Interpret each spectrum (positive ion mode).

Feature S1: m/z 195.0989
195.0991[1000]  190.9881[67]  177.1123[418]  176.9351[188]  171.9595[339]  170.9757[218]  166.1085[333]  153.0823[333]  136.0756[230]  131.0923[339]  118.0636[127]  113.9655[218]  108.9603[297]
Best ion formula, uncertain: C9H16NaO3+. Another ion of the same compound would help confirm this. Much of the strong signal is not assigned to this ion. Retention 3.4 min.

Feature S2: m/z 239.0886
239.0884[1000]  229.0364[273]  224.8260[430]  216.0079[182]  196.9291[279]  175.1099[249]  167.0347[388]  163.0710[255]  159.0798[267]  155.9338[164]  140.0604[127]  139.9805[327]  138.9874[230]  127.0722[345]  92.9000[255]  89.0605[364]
Best ion formula, uncertain: C10H16NaO5+. Another ion of the same compound would help confirm this. Retention 3.4 min.

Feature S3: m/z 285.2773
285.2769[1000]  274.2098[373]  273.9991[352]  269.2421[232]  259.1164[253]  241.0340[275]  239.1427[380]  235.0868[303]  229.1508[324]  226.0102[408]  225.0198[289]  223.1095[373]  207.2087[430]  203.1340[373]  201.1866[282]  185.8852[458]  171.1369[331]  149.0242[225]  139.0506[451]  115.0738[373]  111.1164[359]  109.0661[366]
Best ion formula, uncertain: C18H37O2+. This scan alone may not settle the call. Much of the strong signal is not assigned to this ion. Retention 3.4 min.

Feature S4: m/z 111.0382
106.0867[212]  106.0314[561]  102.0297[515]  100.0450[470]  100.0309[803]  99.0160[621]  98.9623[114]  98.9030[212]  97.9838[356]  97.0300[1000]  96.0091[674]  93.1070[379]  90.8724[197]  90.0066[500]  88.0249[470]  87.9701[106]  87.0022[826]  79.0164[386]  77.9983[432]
No formula scored well. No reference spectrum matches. Retention 3.4 min.

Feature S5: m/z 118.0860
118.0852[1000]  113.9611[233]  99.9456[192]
The ion is C5H12NO2+. This scan alone may not settle the call. Retention 3.4 min.

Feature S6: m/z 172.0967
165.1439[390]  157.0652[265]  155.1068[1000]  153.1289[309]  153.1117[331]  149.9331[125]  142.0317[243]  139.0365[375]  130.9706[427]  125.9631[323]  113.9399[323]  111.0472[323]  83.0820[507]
Best ion formula, uncertain: C8H14NO3+. Another ion of the same compound would help confirm this. Much of the strong signal is not assigned to this ion. Retention 3.5 min.

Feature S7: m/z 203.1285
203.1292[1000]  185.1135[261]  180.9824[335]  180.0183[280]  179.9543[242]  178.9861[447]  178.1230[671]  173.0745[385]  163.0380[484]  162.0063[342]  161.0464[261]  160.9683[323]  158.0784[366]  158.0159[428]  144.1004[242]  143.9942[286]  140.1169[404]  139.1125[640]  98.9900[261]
Best ion formula, uncertain: C10H19O4+. This scan alone may not settle the call. Much of the strong signal is not assigned to this ion. Retention 3.5 min.

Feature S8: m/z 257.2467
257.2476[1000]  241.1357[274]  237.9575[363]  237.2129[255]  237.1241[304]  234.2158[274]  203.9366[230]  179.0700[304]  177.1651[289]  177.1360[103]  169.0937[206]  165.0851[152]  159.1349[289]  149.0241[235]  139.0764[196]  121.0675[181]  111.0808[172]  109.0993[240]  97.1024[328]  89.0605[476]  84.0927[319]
Best ion formula, uncertain: C16H33O2+. Retention 3.6 min.

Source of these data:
Sample origin: Homo sapiens
Acquired on: maXis
Clinical group: healthy
Method: C18 positive ESI, maXis Q-TOF
Treatment: personal products before study
Time: week 0
Material: skin swab, Face
Data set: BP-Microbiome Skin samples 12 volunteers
